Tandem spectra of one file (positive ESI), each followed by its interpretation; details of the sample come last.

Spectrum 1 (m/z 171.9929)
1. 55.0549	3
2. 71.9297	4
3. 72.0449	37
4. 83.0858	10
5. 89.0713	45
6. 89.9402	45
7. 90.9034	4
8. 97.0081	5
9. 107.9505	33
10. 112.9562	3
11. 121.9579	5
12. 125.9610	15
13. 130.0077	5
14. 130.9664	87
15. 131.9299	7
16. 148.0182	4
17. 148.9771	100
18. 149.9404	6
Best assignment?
Reads as inorganic or metal-containing ion. Elutes at 188 s.

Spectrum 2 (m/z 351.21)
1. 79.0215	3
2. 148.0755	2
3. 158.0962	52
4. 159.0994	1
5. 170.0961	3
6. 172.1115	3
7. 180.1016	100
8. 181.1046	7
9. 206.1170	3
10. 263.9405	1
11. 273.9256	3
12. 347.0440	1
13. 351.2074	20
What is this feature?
Fragments with one fitting formula: 158.0962 C11H12N+. No formula scored well. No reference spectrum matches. Elutes at 188 s.

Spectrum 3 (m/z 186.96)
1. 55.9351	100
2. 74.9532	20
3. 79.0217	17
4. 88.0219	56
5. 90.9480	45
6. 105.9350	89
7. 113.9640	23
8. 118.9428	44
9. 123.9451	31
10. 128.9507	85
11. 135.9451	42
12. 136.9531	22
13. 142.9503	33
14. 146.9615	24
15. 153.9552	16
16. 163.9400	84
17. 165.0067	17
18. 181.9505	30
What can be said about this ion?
Reads as inorganic or metal-containing ion. Elutes at 188 s.

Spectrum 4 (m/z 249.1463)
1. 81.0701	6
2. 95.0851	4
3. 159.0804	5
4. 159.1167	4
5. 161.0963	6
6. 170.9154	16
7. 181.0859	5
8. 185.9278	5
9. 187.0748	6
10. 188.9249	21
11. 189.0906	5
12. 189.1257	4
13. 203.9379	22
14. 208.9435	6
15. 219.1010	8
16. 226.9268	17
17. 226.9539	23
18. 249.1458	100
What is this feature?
Fragments with one fitting formula: 95.0851 C7H11+, 81.0701 C6H9+. No formula scored well. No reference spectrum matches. Elutes at 188 s.

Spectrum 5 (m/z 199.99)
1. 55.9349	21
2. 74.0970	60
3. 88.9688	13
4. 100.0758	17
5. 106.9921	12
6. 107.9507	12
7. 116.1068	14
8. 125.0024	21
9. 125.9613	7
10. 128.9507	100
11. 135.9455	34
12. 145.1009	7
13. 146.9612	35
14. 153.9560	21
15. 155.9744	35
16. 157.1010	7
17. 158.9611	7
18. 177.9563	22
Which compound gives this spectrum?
Probably not a sample metabolite as such: iron adduct ion, FeC4H13O3Cl+. Elutes at 189 s.

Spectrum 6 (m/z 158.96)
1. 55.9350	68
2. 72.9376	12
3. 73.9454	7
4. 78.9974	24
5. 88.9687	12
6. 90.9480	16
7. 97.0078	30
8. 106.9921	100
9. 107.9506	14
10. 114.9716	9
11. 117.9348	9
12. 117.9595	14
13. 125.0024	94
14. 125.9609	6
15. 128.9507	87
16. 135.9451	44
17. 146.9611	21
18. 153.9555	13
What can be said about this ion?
Reads as inorganic or metal-containing ion. Elutes at 189 s.

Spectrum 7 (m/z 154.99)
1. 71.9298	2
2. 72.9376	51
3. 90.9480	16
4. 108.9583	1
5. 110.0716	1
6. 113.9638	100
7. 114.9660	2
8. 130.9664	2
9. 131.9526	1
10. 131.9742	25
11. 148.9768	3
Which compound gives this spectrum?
Reads as inorganic or metal-containing ion. Elutes at 189 s.

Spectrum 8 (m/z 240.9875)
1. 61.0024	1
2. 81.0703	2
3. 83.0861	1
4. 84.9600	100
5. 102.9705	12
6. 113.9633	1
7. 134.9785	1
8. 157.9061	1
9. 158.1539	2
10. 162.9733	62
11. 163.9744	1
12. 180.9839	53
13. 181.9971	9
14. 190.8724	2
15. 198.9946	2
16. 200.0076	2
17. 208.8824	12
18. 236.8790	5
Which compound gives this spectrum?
Reads as inorganic or metal-containing ion. Elutes at 189 s.

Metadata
Sample origin: Euphorbiaceae
Instrument: Q-Exactive Plus
Preparation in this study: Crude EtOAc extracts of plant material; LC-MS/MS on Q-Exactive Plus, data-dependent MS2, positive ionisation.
Sample: material: plant crude extract; extract: ethyl acetate; method: Q-Exactive Plus, ddMS2, positive mode; setting: New Caledonia
Dataset: New Caledonian Euphorbiaceae part2
